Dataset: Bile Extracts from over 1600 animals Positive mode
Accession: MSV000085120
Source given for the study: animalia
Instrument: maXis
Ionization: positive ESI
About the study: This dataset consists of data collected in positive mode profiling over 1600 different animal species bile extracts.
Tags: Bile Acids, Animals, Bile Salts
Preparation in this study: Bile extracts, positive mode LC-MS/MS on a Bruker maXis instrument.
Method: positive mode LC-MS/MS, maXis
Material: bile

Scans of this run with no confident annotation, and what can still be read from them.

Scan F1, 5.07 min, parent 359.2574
strong (>30%): 119.0851 [C9H11+] 157.0986 173.1307 [C13H17+] 199.1470 [C15H19+] 213.1640 [C16H21+] 281.2238 [C21H29+ (loss of C2H6O3)] 341.2481 [C23H33O2+ (loss of H2O)]
medium (5-30%): 107.0860 [C8H11+] 121.1021 [C9H13+] 133.1028 175.1471 [C13H19+] 187.1466 [C14H19+] 201.1635 [C15H21+] 254.2066
Assignment: [M+H-2H2O]+ of C23H38O5; best candidate, uncertain: Noravicholic acid, CC(CC(=O)O)C1C(O)CC2C3C(O)CC4CC(O)CCC4(C)C3CCC21C. Class: Steroids and steroid derivatives.
Structure candidates for C23H38O5 [M+H-2H2O]+, most likely first: Noravicholic acid, CC(CC(=O)O)C1C(O)CC2C3C(O)CC4CC(O)CCC4(C)C3CCC21C, p=0.67 | Norcholic acid, CC(CC(=O)O)C1CCC2C3C(O)CC4CC(O)CCC4(C)C3CC(O)C12C, p=0.05 | not listed, p=0.28

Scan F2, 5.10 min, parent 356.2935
strong (>30%): 133.1011 [C10H13+] 135.1157 [C10H15+] 145.0993 [C11H13+] 147.1172 [C11H15+] 159.1151 [C12H15+] 161.1314 [C12H17+] 175.1474 [C13H19+] 177.1260 [C12H17O+] 187.1472 [C14H19+] 189.1243 201.1631 [C15H21+] 215.1794 [C16H23+] 321.2556 [C24H33+ (loss of H2O + NH3)] 339.2655 [C24H35O+ (loss of NH3)]
Assignment: Ion formula probably C24H38NO+.
Structure candidates for C24H41NO3 [M+H-2H2O]+, most likely first: CC(CCC(N)=O)C1CCC2C3C(O)CC4CC(O)CCC4(C)C3CCC12C, p=0.23 | CC(CCC(N)=O)C1CCC2C3CC(O)C4CC(O)CCC4(C)C3CCC12C (in silico), p=0.07 | not listed, p=0.70

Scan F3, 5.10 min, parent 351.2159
strong (>30%): 147.1170 [C11H15+] 201.1631 [C15H21+] 202.1689 203.1785 [C15H23+] 283.1696 [C19H23O2+ (loss of CH8O3)]
medium (5-30%): 121.0995 [C9H13+] 185.1332 [C14H17+] 187.1482 [C14H19+] 204.1835 211.1461 229.1578 [C16H21O+] 237.1652 [C18H21+] 241.1596 [C17H21O+] 301.1787 [C19H25O3+ (loss of CH6O2)]
Assignment: Ion formula probably C20H31O5+.

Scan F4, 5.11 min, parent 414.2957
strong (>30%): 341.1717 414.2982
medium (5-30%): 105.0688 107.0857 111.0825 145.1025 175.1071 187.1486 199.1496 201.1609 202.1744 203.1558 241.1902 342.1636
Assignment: Composition C26H40NO3+; not identified further. A better scan would help confirm this. Much of the strong signal is not assigned to this ion.

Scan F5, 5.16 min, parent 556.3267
strong (>30%): 255.2088 [C19H27+] 273.2201 [C19H29O+] 283.2411 [C21H31+] 457.3255 [C29H45O4+ (loss of H5NO3S)] 458.3344 502.2943 [C29H44NO4S+ (loss of 3 H2O)]
medium (5-30%): 126.0214 [C2H8NO3S+] 161.1325 [C12H17+] 201.1660 [C12H25S+] 274.2285 377.2787 455.3141 475.3398 [C29H47O5+ (loss of H3NO2S)] 554.2470
Assignment: C29H50NO7S+; most likely C29H49NO7S as [M+H]+. No structure assigned. A better scan would help confirm this.
Structure candidates for C29H49NO7S [M+H]+, most likely first: CC(C(=O)CCC(C)C1CCC2C3C(O)CC4CC(O)CCC4(C)C3CCC12C)C(=O)NCCS(=O)(=O)O (in silico), p=0.18 | not listed, p=0.82

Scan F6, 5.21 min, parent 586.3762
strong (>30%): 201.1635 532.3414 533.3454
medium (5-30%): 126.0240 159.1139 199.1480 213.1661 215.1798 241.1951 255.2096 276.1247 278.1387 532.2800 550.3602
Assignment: Precursor loses 2 H2O to 550.3602, 3 H2O to 532.3414.

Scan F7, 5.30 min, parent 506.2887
strong (>30%): 148.0039 488.2768 [C26H43NNaO4S+ (loss of H2O)]
medium (5-30%): 147.1127 150.0017 [C7H4NOS+] 159.1172 [C12H15+] 161.1329 [C12H17+] 185.1334 [C14H17+] 215.1830 [C13H27S+] 351.3080 453.2957 489.2777
weak (<5%): 149.1297 187.1471 253.1956
Assignment: Likely Taurolithocholic acid, CC(CCC(=O)NCCS(=O)(=O)O)C1CCC2C3CCC4CC(O)CCC4(C)C3CCC12C or a close isomer (C26H45NO5S, [M+Na]+).
Structure candidates for C26H45NO5S [M+Na]+, most likely first: Taurolithocholic acid, CC(CCC(=O)NCCS(=O)(=O)O)C1CCC2C3CCC4CC(O)CCC4(C)C3CCC12C, p=0.06 | CC(CCC(=O)NCCS(=O)(=O)O)C1CCC2C3C(O)CC4CCCCC4(C)C3CCC12C, p=0.06 | not listed, p=0.88

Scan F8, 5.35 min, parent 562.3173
strong (>30%): 148.0031 526.2957 527.2904
medium (5-30%): 142.9355 163.1474 [C12H19+] 184.0732 [C10H11NNaO+] 213.1666 [C13H25S+] 363.3130 439.3204 528.3113 529.3080 544.3073 [C29H47NNaO5S+ (loss of H2O)] 559.2733 560.2619
Assignment: Ion formula probably C29H49NNaO6S+. This ion alone may not settle the call.

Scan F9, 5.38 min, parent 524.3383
strong (>30%): 126.0192 [C5H4NO3+] 145.1009 [C11H13+] 147.1148 [C11H15+] 159.1159 [C12H15+] 161.1329 [C12H17+] 175.1499 [C10H23S+] 187.1482 [C14H19+] 189.1626 [C14H21+] 201.1644 [C15H21+] 203.1774 [C15H23+] 215.1788 [C16H23+] 250.1091 381.3138 506.3252 [C29H48NO4S+ (loss of H2O)]
Assignment: Tentatively 3alpha,7alpha-dihydroxy-5beta-cholestan-26-oyl taurine, CC(CCCC(C)C1CCC2C3C(O)CC4CC(O)CCC4(C)C3CCC12C)C(=O)NCCS(=O)(=O)O or a related isomer (C29H51NO6S, [M+H-H2O]+).
Structure candidates for C29H51NO6S [M+H-H2O]+, most likely first: 3alpha,7alpha-dihydroxy-5beta-cholestan-26-oyl taurine, CC(CCCC(C)C1CCC2C3C(O)CC4CC(O)CCC4(C)C3CCC12C)C(=O)NCCS(=O)(=O)O, p=0.41 | not listed, p=0.59

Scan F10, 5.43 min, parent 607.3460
strong (>30%): 251.1797 [C19H23+] 269.1895 [C19H25O+]
medium (5-30%): 236.1520 252.1843 270.1959 271.1993 471.2548 [C24H39O9+]
weak (<5%): 147.1149 159.1120 209.1373 253.1954 397.3176 453.2491 552.3307
Assignment: Ion formula probably C33H51O10+.
Structure candidates for C33H50O10 [M+H]+, most likely first: C=C1COC2(CC1O)OC1CC3C4CC=C5CC(OC6OC(CO)C(O)C(O)C6O)CC(O)C5(C)C4CCC3(C)C1C2C, p=0.10 | not listed, p=0.90

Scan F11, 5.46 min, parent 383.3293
strong (>30%): 131.0843 [C10H11+] 159.1166 [C12H15+] 199.1463 [C15H19+] 201.1631 [C15H21+] 253.1971 [C19H25+] 255.2084 [C19H27+] 281.2276 [C21H29+] 365.3148 366.3040
medium (5-30%): 133.1010 [C10H13+] 161.1333 [C12H17+] 215.1781 [C16H23+] 227.1740 254.2033
Assignment: Ion formula probably C27H43O+.
Structure candidates for C27H42O [M+H]+, most likely first: 7-dehydrodesmosterol, CC(C)=CCCC(C)C1CCC2C3=CC=C4CC(O)CCC4(C)C3CCC21C, p=0.27 | C=C(C)CC=CC(C)C1CCC2C3CC=C4CC(O)CCC4(C)C3CCC12C, p=0.04 | 5,7,22-Cholestatrien-3beta-ol, CC(C)CC=CC(C)C1CCC2C3=CC=C4CC(O)CCC4(C)C3CCC21C, p=0.04 | not listed, p=0.65

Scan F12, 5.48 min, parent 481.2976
strong (>30%): 147.1156 [C11H15+] 159.1130 161.1342 [C9H21S+] 201.1662 [C12H25S+] 213.1623 [C16H21+] 255.2074 365.3181 383.3287 [C27H43O+ (loss of H2O4S)] 463.2921 [C27H43O4S+ (loss of H2O)]
medium (5-30%): 173.1300 199.1506 [C12H23S+] 215.1811 227.1803 257.2243 [C19H29+]
Assignment: C27H45O5S+; most likely C27H48O7S as [M+H-2H2O]+. No structure assigned. A better scan would help confirm this.

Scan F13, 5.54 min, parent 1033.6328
strong (>30%): 365.3181 [C27H41+] 383.3297 401.3398 419.3488 [C27H47O3+] 463.2857 481.2939
medium (5-30%): 366.3201 384.3345 402.3431 420.3518 437.3590 [C27H49O4+] 464.2881 482.3027 517.3116
Assignment: Ion formula probably C54H97O14S2+.

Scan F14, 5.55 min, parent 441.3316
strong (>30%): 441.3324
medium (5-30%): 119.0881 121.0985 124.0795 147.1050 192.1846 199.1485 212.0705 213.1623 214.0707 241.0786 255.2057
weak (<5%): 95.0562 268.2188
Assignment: Ion formula probably C29H45O3+. A better scan would help confirm this.

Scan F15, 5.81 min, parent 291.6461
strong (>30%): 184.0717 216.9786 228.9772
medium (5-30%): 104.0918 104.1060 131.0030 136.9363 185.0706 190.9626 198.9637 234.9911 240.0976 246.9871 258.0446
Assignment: No confident match or formula.

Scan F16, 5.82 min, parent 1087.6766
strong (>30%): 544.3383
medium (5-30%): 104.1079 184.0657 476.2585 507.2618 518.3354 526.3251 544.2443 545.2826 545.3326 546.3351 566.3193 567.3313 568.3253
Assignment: Composition C56H101N2O14P2+; not identified further. A better scan would help confirm this. Much of the strong signal is not assigned to this ion.

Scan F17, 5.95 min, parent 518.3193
strong (>30%): 126.0221 184.0707 201.1611 423.3223 [C22H48O5P+ (loss of C2H2NNaO2)] 459.2476 [C21H41NaO7P+ (loss of C3H9N)]
medium (5-30%): 104.1067 [C5H14NO+] 146.9841 [C4H4O4P+] 255.2117 [C19H27+] 313.2525 [C22H33O+] 313.2726 [C19H37O3+] 337.2472 365.3182 [C20H46O3P+] 459.2098 460.2492
Assignment: Composition C24H50NNaO7P+; not identified further. A better scan would help confirm this.

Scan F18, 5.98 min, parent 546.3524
strong (>30%): 184.0725 [C5H15NO4P+]
medium (5-30%): 104.1060 [C5H14NO+] 146.9817 185.0771 339.2859 [C21H39O3+] 546.3511
weak (<5%): 124.9996 142.9380 144.9344 340.2950 485.2599 528.3293 544.2665 544.3441
Assignment: Likely the lipid LPC 20:3 (C28H52NO7P, [M+H]+).

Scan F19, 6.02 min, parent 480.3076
strong (>30%): 339.2858 [C21H39O3+]
medium (5-30%): 135.1183 [C10H15+] 155.0135 184.0709 308.2938 [C20H38NO+] 340.2900
weak (<5%): 104.1058 121.1016 [C9H13+] 161.1346 173.0231 216.0539 247.2410 265.2536 341.2928
Assignment: Composition C23H47NO7P+; not identified further. A better scan would help confirm this.

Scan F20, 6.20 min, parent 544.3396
strong (>30%): 184.0710 [C5H15NO4P+]
medium (5-30%): 104.1059 [C5H14NO+] 105.1105 125.0015 142.9369 146.9820 258.0996 339.2781 485.2409 485.2672 [C25H42O7P+ (loss of C3H9N)] 486.2581 [C24H41NO7P+ (loss of C4H10)]
weak (<5%): 121.1039 340.2944 362.2817
Assignment: Tentatively the lipid LPC 20:4 (C28H50NO7P, [M+H]+).

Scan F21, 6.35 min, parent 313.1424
strong (>30%): 149.0231 [C8H5O3+]
medium (5-30%): 121.0278 [C7H5O2+] 150.0262 167.0396 279.0670
weak (<5%): 105.0705 [C8H9+] 145.0650 177.0819 185.1127 195.0548 210.0642 211.0663 241.0715 258.8327
Assignment: Tentatively Benzyl butyl phthalate, CCCCOC(=O)c1ccccc1C(=O)OCc1ccccc1 or a related isomer (C19H20O4, [M+H]+).
Structure candidates for C19H20O4 [M+H]+, most likely first: Benzyl butyl phthalate, CCCCOC(=O)c1ccccc1C(=O)OCc1ccccc1, p=0.23 | not listed, p=0.77

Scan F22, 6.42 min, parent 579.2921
strong (>30%): 301.1412
medium (5-30%): 141.0180 [C6H5O4+] 184.0737 302.1419
weak (<5%): 149.1367 217.1977 229.1972 243.1592 245.0823 277.2092 285.2501 301.0518 387.3516 577.3421
Assignment: Ion formula probably C32H44NaO8+.

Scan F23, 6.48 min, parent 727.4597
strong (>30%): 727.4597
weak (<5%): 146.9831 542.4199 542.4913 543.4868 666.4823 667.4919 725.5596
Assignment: Ion formula probably C37H68NaO12+. This ion alone may not settle the call.

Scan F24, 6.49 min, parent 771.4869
strong (>30%): 771.4874 [C40H72N2O10P+ (precursor)]
weak (<5%): 133.0807 164.9214 184.0756 [C12H10NO+] 291.2316 [C19H31O2+] 292.2281 [C18H30NO2+] 301.1391 639.4156 685.3441
Assignment: Tentatively the lipid PS 34:5 (C40H68NO10P, [M+NH4]+).

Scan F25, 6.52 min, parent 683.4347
strong (>30%): 683.4337 [C35H64NaO11+ (precursor)]
weak (<5%): 121.0614 [C6H10NaO+] 292.2367 351.2552 [C21H35O4+] 512.3063
Assignment: C35H64NaO11+; most likely C35H64O11 as [M+Na]+. No structure assigned. This ion alone may not settle the call.

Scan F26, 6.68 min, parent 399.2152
strong (>30%): 159.0086 256.0022 313.1778
medium (5-30%): 133.9740 151.9811 158.0033 184.0696 214.9387 263.1958 [C15H28NaO2+] 265.2672 274.0162 314.1851 368.3119 399.2169 [C19H36NaO5S+ (precursor)]
Assignment: Ion formula probably C19H36NaO5S+. A better scan would help confirm this.

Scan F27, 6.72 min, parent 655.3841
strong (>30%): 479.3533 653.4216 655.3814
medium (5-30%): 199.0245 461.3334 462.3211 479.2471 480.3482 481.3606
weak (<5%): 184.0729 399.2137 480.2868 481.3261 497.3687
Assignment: Ion formula probably C36H56NaO9+. A better scan would help confirm this.

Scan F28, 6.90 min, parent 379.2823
strong (>30%): 105.0681 119.0852 [C9H11+] 131.0851 [C10H11+] 133.0999 145.1006 [C11H13+] 147.1151 157.1011 [C12H13+] 171.1164 [C13H15+] 175.1463 185.1313 189.1633 [C14H21+] 203.1781 269.2239 287.2356
Assignment: Ion formula probably C21H40NaO4+. This ion alone may not settle the call.

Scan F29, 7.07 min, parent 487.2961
strong (>30%): 263.0409 319.1076 [C17H20O4P+] 375.1676 [C21H28O4P+] 376.1778
medium (5-30%): 184.0749 264.0530 264.2522 320.1016 375.0933 377.1821 389.3399 393.1797 431.2355 [C25H36O4P+ (loss of C4H8)] 485.3502
Assignment: [M+H]+ of C29H43O4P; best candidate, uncertain: CC(C)(C)c1cc2c(c(C(C)(C)C)c1)OP(=O)(O)Oc1c(cc(C(C)(C)C)cc1C(C)(C)C)C2. A better scan would help confirm this.
Structure candidates for C29H43O4P [M+H]+, most likely first: CC(C)(C)c1cc2c(c(C(C)(C)C)c1)OP(=O)(O)Oc1c(cc(C(C)(C)C)cc1C(C)(C)C)C2, p=0.53 | not listed, p=0.47
